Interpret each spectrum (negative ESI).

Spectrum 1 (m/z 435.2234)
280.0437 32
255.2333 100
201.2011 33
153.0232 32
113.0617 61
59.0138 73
Best ion formula, uncertain: C20H35O10-. Another ion of the same compound would help confirm this. The spectrum may be mixed. Eluted at 285 s. Collision energy 30.
Annotated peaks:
- 59.0138: C2H3O2-
- 113.0617: C6H9O2-
- 255.2333: C16H31O2-
- 280.0437: C9H12O10-•

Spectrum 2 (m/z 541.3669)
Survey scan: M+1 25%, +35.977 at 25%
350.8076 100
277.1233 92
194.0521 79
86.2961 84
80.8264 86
Ion formula C29H53N2O5S-; adduct and structure open. A better scan would help confirm this. Some main peaks are unassigned, so the spectrum may be mixed. Eluted at 285 s. Collision energy 30.

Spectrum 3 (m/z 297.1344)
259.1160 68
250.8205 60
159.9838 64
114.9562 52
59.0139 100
Ion formula C15H21O6-; adduct and structure open. A better scan would help confirm this. The spectrum may be mixed. Eluted at 285 s. Collision energy 30.

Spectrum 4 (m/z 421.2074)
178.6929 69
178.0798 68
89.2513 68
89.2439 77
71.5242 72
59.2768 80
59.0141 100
Best ion formula, uncertain: C19H33O10-. A better scan would help confirm this. Some main peaks are unassigned, so the spectrum may be mixed. The spectrum may be mixed. Eluted at 285 s. Collision energy 30.

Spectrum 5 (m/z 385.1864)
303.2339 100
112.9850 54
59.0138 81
Best ion formula, uncertain: C19H29O8-. A better scan would help confirm this. The spectrum may be mixed. Eluted at 285 s. Collision energy 30.

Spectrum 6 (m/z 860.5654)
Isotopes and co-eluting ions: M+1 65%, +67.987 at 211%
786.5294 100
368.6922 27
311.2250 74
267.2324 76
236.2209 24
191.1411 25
Best ion formula, uncertain: C45H83NO12P-. Eluted at 285 s. Collision energy 30.
Annotated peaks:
- 267.2324: C17H31O2-
- 311.2250: C21H29NO-•
- 786.5294: C42H77NO10P- loss of C3H6O2

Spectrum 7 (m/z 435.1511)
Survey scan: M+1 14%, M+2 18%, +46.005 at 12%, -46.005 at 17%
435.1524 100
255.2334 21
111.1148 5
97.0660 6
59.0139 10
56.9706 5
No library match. No formula scored well. Eluted at 286 s. Collision energy 30.

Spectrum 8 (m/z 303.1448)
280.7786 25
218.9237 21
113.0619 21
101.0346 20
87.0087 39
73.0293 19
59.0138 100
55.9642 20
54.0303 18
Best ion formula, uncertain: C14H23O7-. A better scan would help confirm this. The spectrum may be mixed. Eluted at 286 s. Collision energy 30.
Annotated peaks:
- 59.0138: C2H3O2-
- 73.0293: C3H5O2-
- 87.0087: C3H3O3-

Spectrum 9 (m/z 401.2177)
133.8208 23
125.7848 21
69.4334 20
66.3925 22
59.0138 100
Ion formula C20H33O8-; adduct and structure open. A better scan would help confirm this. The spectrum may be mixed. Eluted at 286 s. Collision energy 30.
Annotated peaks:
- 59.0138: C2H3O2-

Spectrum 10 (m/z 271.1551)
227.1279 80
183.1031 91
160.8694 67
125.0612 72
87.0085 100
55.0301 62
Best ion formula, uncertain: C14H23O5-. A better scan would help confirm this. The spectrum may be mixed. Eluted at 286 s. Collision energy 30.
Annotated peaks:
- 87.0085: C3H3O3-
- 125.0612: C7H9O2-
- 183.1031: C10H15O3- loss of C4H8O2
- 227.1279: C12H19O4- loss of C2H4O

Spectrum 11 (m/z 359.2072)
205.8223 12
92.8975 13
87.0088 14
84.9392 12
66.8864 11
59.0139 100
Best ion formula, uncertain: C18H31O7-. The spectrum may be mixed. Eluted at 286 s. Collision energy 30.
Annotated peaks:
- 59.0139: C2H3O2-
- 87.0088: C3H3O3-

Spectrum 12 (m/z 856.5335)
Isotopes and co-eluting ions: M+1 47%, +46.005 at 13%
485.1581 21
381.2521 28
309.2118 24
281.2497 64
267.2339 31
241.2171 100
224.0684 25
Best ion formula, uncertain: C45H79NO12P-. A better scan would help confirm this. Eluted at 286 s. Collision energy 30.
Annotated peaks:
- 224.0684: C7H15NO5P-
- 241.2171: C15H29O2-
- 381.2521: C21H35NO5-•
- 485.1581: C22H30O10P-

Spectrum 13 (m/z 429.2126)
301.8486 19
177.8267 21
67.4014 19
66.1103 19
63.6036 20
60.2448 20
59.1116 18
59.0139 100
Ion formula C21H33O9-; adduct and structure open. A better scan would help confirm this. Some main peaks are unassigned, so the spectrum may be mixed. The spectrum may be mixed. Eluted at 286 s. Collision energy 30.

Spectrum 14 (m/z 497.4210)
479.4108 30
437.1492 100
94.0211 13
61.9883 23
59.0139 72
Ion formula C30H57O5-; adduct and structure open. A better scan would help confirm this. Some main peaks are unassigned, so the spectrum may be mixed. The spectrum may be mixed. Eluted at 286 s. Collision energy 30.

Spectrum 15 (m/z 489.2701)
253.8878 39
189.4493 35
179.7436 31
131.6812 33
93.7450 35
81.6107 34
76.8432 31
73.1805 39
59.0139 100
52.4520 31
Best ion formula, uncertain: C24H41O10-. Another ion of the same compound would help confirm this. Some main peaks are unassigned, so the spectrum may be mixed. The spectrum may be mixed. Eluted at 286 s. Collision energy 30.

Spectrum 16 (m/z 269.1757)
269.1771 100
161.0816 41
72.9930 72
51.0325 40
Best ion formula, uncertain: C15H25O4-. The spectrum may be mixed. Eluted at 286 s. Collision energy 30.
Annotated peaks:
- 72.9930: C2HO3-
- 161.0816: C7H13O4-
- 269.1771: C15H25O4- (precursor)

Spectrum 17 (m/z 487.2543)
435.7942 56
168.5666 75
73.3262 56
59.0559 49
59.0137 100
Best ion formula, uncertain: C24H39O10-. A better scan would help confirm this. Some main peaks are unassigned, so the spectrum may be mixed. The spectrum may be mixed. Eluted at 287 s. Collision energy 30.

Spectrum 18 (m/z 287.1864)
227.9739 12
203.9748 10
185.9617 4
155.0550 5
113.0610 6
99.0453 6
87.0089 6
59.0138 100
Best ion formula, uncertain: C15H27O5-. Another ion of the same compound would help confirm this. The spectrum may be mixed. Eluted at 287 s. Collision energy 30.
Annotated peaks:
- 59.0138: C2H3O2-
- 87.0089: C3H3O3-
- 99.0453: C5H7O2-
- 113.0610: C6H9O2-

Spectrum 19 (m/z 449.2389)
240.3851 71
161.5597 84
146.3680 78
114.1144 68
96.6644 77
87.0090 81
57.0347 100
Best ion formula, uncertain: C21H37O10-. Another ion of the same compound would help confirm this. Some main peaks are unassigned, so the spectrum may be mixed. The spectrum may be mixed. Eluted at 287 s. Collision energy 30.

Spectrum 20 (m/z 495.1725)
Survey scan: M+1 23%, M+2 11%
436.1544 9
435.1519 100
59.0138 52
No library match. Formula candidates: C21H27N4O10-, score 0.48. Precursor loses C2H4O2 to 435.1519. Eluted at 287 s. Collision energy 30.

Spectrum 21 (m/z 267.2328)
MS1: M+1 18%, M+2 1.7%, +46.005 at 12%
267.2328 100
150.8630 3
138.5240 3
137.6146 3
Ion formula C17H31O2-; adduct and structure open. A better scan would help confirm this. Eluted at 287 s. Collision energy 30.

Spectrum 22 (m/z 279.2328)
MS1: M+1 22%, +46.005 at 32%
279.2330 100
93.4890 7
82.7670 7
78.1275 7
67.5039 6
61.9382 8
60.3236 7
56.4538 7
Best ion formula, uncertain: C18H31O2-. A better scan would help confirm this. Eluted at 287 s. Collision energy 30.

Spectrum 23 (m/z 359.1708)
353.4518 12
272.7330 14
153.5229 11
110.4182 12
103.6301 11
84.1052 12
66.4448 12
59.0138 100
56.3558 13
Best ion formula, uncertain: C17H27O8-. The spectrum may be mixed. Eluted at 287 s. Collision energy 30.
Annotated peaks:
- 59.0138: C2H3O2-

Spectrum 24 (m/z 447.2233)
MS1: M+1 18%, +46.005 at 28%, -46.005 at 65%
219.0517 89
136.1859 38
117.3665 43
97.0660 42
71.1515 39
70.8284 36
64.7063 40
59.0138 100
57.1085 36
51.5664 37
Best ion formula, uncertain: C21H35O10-. Some main peaks are unassigned, so the spectrum may be mixed. Eluted at 288 s. Collision energy 30.

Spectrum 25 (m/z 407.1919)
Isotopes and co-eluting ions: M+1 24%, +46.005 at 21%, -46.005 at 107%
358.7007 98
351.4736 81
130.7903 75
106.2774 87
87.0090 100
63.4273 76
Ion formula C18H31O10-; adduct and structure open. A better scan would help confirm this. Some main peaks are unassigned, so the spectrum may be mixed. Eluted at 288 s. Collision energy 30.

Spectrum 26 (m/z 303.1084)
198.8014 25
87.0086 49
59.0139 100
Best ion formula, uncertain: C13H19O8-. The spectrum may be mixed. Eluted at 288 s. Collision energy 30.
Annotated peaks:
- 59.0139: C2H3O2-
- 87.0086: C3H3O3-

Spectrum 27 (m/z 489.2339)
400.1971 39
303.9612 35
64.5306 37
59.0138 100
Best ion formula, uncertain: C23H37O11-. Another ion of the same compound would help confirm this. The spectrum may be mixed. Eluted at 288 s. Collision energy 30.

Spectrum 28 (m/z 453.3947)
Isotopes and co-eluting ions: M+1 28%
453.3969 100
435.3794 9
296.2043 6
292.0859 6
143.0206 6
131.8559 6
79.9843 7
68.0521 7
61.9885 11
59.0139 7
Ion formula C28H53O4-; adduct and structure open. A better scan would help confirm this. Eluted at 289 s. Collision energy 30.

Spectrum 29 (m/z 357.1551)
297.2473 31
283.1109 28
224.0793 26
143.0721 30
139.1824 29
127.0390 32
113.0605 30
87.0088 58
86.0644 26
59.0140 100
Ion formula C17H25O8-; adduct and structure open. A better scan would help confirm this. The spectrum may be mixed. Eluted at 289 s. Collision energy 30.
Annotated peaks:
- 59.0140: C2H3O2-
- 87.0088: C3H3O3-
- 113.0605: C6H9O2-
- 143.0721: C7H11O3-

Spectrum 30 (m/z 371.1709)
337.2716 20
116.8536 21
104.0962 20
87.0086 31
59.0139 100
Best ion formula, uncertain: C18H27O8-. The spectrum may be mixed. Eluted at 289 s. Collision energy 30.
Annotated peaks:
- 59.0139: C2H3O2-
- 87.0086: C3H3O3-

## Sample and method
Acquired on: Thermo Orbitrap ID-X Tribrid
Run type: pooled QC
Method: negative mode lipidomics, C18
Sample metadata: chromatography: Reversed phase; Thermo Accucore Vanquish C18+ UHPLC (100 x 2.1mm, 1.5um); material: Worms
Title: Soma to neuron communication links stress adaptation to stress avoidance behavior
